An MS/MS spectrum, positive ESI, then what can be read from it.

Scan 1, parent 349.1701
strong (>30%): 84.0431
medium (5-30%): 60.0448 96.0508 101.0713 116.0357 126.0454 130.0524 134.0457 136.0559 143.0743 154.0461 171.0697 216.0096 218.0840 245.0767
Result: By mass alone: 101.0713 C4H9N2O+, 60.0448 C2H6NO+. The spectrum may be mixed. It comes off at 413 s.

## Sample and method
Organism: Homo sapiens
Instrument: ABI Sciex 6600 TripleTOF
This injection: strain: PLC/PRF/5 (PLC) hepatocellular carcinoma cell line; genotype: circLARP2 knockout; material: Cultured cells; chromatography: HILIC; ACQUITY UPLC BEH Amide (100 x 2.1mm,1.7um)
Title: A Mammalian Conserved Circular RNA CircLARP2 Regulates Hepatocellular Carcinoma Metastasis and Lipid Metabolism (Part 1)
